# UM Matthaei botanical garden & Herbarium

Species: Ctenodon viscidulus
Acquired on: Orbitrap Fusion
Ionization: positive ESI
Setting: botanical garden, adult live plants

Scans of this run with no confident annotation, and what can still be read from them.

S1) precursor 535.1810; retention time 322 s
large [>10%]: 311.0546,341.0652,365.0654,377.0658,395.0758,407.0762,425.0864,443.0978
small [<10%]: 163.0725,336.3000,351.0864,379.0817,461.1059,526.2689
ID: Ion formula probably C26H31O12+. A better scan would help confirm this. Much of the strong signal is not assigned to this ion.

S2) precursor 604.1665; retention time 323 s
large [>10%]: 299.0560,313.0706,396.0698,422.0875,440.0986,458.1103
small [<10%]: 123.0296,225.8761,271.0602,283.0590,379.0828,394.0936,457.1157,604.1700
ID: Mass differences fit C6H10O4 to 458.1103. Tentative formulas, best first: C28H30NO14+ (80% of fragment height). If C28H30NO14+: main product ions: 458.1103 C22H20NO10+, 440.0986 C22H18NO9+, 422.0875 C22H16NO8+, 394.0936 C21H16NO7+, 379.0828 C21H15O7+, 313.0706 C17H13O6+, 299.0560 C16H11O6+, 283.0590 C16H11O5+, 271.0602 C15H11O5+, 123.0296 C3H7O5+.

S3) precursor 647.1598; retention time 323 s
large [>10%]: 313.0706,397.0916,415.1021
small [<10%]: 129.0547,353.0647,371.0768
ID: Likely formula C30H30O16 ([M+H]+, ion C30H31O16+). Likely class: Flavonoids. Estimated probability 0.88.
Peak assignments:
  129.0547 = C6H9O3+
  313.0706 = C17H13O6+
  353.0647 = C19H13O7+
  371.0768 = C19H15O8+
  397.0916 = C21H17O8+
  415.1021 = C21H19O9+

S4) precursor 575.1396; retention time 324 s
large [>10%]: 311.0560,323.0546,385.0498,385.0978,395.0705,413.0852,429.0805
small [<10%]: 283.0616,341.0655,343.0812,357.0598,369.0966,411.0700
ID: Ion formula probably C27H27O14+. Estimated probability 0.67.
Peak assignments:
  283.0616 = C16H11O5+
  311.0560 = C17H11O6+
  323.0546 = C18H11O6+
  341.0655 = C18H13O7+
  343.0812 = C18H15O7+
  357.0598 = C18H13O8+
  369.0966 = C20H17O7+
  411.0700 = C21H15O9+ (loss of C6H12O5)
  413.0852 = C21H17O9+ (loss of C6H10O5)
  429.0805 = C21H17O10+ (loss of C6H10O4)

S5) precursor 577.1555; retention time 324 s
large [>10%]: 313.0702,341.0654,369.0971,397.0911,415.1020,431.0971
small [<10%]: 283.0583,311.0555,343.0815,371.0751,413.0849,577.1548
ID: Likely formula C27H28O14 ([M+H]+, ion C27H29O14+). Likely class: Flavonoids. Estimated probability 0.72.
Peak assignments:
  311.0555 = C17H11O6+
  313.0702 = C17H13O6+
  341.0654 = C18H13O7+
  343.0815 = C18H15O7+
  369.0971 = C20H17O7+
  371.0751 = C19H15O8+
  397.0911 = C21H17O8+ (loss of C6H12O6)
  415.1020 = C21H19O9+ (loss of C6H10O5)
  431.0971 = C21H19O10+ (loss of C6H10O4)
  577.1548 = precursor

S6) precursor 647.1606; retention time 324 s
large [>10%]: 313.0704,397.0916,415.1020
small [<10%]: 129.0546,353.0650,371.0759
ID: Likely formula C30H30O16 ([M+H]+, ion C30H31O16+). Likely class: Flavonoids. Estimated probability 0.88.
Peak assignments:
  129.0546 = C6H9O3+
  313.0704 = C17H13O6+
  353.0650 = C19H13O7+
  371.0759 = C19H15O8+
  397.0916 = C21H17O8+
  415.1020 = C21H19O9+

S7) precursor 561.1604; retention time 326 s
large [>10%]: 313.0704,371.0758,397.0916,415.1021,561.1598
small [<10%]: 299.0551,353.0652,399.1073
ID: Likely formula C27H28O13 ([M+H]+, ion C27H29O13+). Likely class: Flavonoids. Estimated probability 0.95.
Candidates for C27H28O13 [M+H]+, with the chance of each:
  Apimaysin, CC1OC(c2c(O)cc3oc(-c4ccc(O)cc4)cc(=O)c3c2O)C(OC2OC(C)C(O)C(O)C2O)C(O)C1=O 0.30
  CC1OC(c2c(O)cc(O)c3c(=O)cc(-c4ccc(O)cc4)oc23)C(OC2OC(C)C(O)C(O)C2O)C(=O)C1O 0.24
  not listed 0.46
Peak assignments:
  299.0551 = C16H11O6+
  313.0704 = C17H13O6+
  353.0652 = C19H13O7+
  371.0758 = C19H15O8+ (loss of C8H14O5)
  397.0916 = C21H17O8+ (loss of C6H12O5)
  399.1073 = C21H19O8+ (loss of C6H10O5)
  415.1021 = C21H19O9+ (loss of C6H10O4)
  561.1598 = precursor

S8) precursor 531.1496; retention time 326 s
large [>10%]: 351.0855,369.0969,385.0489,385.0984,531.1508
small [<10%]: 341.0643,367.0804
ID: Ion formula probably C26H27O12+. Estimated probability 0.70.
Candidates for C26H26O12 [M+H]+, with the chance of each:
  COc1cc(C2=C(OC3OC(CO)C(O)C(O)C3O)C3=CC(C(C)=O)Oc4cc(O)cc(c43)O2)ccc1O 0.16
  not listed 0.84
Peak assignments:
  341.0643 = C18H13O7+ (loss of C8H14O5)
  351.0855 = C20H15O6+ (loss of C6H12O6)
  367.0804 = C20H15O7+ (loss of C6H12O5)
  369.0969 = C20H17O7+ (loss of C6H10O5)
  531.1508 = precursor

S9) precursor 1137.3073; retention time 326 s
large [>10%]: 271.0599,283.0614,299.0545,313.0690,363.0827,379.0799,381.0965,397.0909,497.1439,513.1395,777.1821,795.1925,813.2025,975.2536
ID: Mass differences fit C6H10O5 to 975.2536, C12H20O10 to 813.2025.

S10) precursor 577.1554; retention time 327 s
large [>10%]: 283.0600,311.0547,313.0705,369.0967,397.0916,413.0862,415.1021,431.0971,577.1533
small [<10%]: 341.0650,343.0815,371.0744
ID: Likely formula C27H28O14 ([M+H]+, ion C27H29O14+). Likely class: Flavonoids. Estimated probability 0.71.
Peak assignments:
  283.0600 = C16H11O5+
  311.0547 = C17H11O6+
  313.0705 = C17H13O6+
  341.0650 = C18H13O7+
  343.0815 = C18H15O7+
  369.0967 = C20H17O7+
  397.0916 = C21H17O8+ (loss of C6H12O6)
  413.0862 = C21H17O9+ (loss of C6H12O5)
  415.1021 = C21H19O9+ (loss of C6H10O5)
  431.0971 = C21H19O10+ (loss of C6H10O4)
  577.1533 = precursor

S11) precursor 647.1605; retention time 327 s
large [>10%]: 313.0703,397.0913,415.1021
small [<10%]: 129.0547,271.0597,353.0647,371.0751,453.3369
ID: Likely formula C30H30O16 ([M+H]+, ion C30H31O16+). Likely class: Flavonoids. Estimated probability 0.88.
Peak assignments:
  129.0547 = C6H9O3+
  271.0597 = C15H11O5+
  313.0703 = C17H13O6+
  353.0647 = C19H13O7+
  371.0751 = C19H15O8+
  397.0913 = C21H17O8+
  415.1021 = C21H19O9+

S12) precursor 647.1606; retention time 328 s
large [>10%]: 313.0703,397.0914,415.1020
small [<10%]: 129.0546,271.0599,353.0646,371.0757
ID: Likely formula C30H30O16 ([M+H]+, ion C30H31O16+). Likely class: Flavonoids. Estimated probability 0.88.
Peak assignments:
  129.0546 = C6H9O3+
  271.0599 = C15H11O5+
  313.0703 = C17H13O6+
  353.0646 = C19H13O7+
  371.0757 = C19H15O8+
  397.0914 = C21H17O8+
  415.1020 = C21H19O9+

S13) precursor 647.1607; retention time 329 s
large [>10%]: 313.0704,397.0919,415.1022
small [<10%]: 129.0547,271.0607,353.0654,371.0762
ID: Likely formula C30H30O16 ([M+H]+, ion C30H31O16+). Likely class: Flavonoids. Estimated probability 0.88.
Peak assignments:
  129.0547 = C6H9O3+
  271.0607 = C15H11O5+
  313.0704 = C17H13O6+
  353.0654 = C19H13O7+
  371.0762 = C19H15O8+
  397.0919 = C21H17O8+
  415.1022 = C21H19O9+

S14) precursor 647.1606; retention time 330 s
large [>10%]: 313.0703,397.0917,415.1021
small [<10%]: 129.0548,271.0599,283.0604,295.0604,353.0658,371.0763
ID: Likely formula C30H30O16 ([M+H]+, ion C30H31O16+). Likely class: Flavonoids. Estimated probability 0.88.
Peak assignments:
  129.0548 = C6H9O3+
  271.0599 = C15H11O5+
  283.0604 = C16H11O5+
  295.0604 = C17H11O5+
  313.0703 = C17H13O6+
  353.0658 = C19H13O7+
  371.0763 = C19H15O8+
  397.0917 = C21H17O8+
  415.1021 = C21H19O9+

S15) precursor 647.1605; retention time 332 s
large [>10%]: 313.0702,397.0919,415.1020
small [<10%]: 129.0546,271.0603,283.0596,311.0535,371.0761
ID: Likely formula C30H30O16 ([M+H]+, ion C30H31O16+). Likely class: Flavonoids. Estimated probability 0.88.
Peak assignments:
  129.0546 = C6H9O3+
  271.0603 = C15H11O5+
  283.0596 = C16H11O5+
  313.0702 = C17H13O6+
  371.0761 = C19H15O8+
  397.0919 = C21H17O8+
  415.1020 = C21H19O9+
